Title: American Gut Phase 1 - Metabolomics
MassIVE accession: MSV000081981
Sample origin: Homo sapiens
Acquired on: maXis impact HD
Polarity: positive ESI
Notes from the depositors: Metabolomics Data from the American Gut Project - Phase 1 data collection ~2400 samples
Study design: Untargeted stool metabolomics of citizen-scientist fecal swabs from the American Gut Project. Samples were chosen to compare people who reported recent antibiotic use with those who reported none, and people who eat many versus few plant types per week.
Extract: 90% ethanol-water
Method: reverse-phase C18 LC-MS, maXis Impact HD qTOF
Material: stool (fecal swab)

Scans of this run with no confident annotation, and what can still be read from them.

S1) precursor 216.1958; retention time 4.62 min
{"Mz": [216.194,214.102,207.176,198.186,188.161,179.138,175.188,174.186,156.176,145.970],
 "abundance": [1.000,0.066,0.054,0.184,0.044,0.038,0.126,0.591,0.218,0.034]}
Mass differences fit H2O to 198.186, C2H2O to 174.186. Low-mass fragments fit 174.186 C10H24NO+. No confident formula. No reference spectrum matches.

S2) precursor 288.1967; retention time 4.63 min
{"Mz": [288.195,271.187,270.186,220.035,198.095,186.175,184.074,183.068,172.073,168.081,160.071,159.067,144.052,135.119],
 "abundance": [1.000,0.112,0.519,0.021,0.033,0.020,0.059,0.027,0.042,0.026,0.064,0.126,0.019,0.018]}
Mass differences fit H2O to 270.186. Formula candidates: C18H26NO2+, score 0.39. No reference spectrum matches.

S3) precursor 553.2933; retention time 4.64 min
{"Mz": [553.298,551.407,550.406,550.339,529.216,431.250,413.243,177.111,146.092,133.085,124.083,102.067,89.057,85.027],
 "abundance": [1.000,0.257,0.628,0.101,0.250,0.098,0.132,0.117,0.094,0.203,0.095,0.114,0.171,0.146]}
Low-mass fragments fit 146.092 C5H12N3O2+. No confident formula. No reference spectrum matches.

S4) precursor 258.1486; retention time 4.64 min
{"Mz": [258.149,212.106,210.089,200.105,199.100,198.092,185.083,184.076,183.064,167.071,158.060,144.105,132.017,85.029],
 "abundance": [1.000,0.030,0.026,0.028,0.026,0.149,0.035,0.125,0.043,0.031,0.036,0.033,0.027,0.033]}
Formula candidates: C16H20NO2+, score 0.51. Top candidate: [M+H]+ of C16H19NO2. If C16H20NO2+: assigned ions: 198.092 C13H12NO+, 184.076 C12H10NO+, 158.060 C10H8NO+, 85.029 C4H5O2+. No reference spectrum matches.

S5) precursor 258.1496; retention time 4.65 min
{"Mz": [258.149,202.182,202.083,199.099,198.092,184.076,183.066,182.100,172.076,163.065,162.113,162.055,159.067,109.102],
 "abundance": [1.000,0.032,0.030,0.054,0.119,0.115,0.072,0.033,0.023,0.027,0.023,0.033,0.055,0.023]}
No confident formula. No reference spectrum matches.

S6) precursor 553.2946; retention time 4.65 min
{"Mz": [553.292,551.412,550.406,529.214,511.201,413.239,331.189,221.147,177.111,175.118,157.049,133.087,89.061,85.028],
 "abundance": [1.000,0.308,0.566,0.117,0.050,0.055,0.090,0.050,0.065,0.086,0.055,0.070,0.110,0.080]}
Low-mass fragments fit 85.028 C4H5O2+. No confident formula. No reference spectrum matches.

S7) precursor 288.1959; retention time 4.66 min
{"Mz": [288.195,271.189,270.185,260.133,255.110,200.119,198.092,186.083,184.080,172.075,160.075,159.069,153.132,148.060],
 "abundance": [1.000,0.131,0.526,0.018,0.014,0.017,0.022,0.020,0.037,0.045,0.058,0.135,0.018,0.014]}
Ion formula probably C18H26NO2+. The call may need more than this one scan. Estimated probability 0.56.
Peaks:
- 288.195: precursor
- 270.185: C18H24NO+
- 159.069: C10H9NO+•

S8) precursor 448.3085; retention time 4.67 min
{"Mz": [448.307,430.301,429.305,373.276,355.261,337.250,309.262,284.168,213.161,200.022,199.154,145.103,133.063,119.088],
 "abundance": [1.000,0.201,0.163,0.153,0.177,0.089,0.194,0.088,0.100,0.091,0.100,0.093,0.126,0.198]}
Mass differences fit C2H5NO2 to 373.276. No confident formula. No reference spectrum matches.
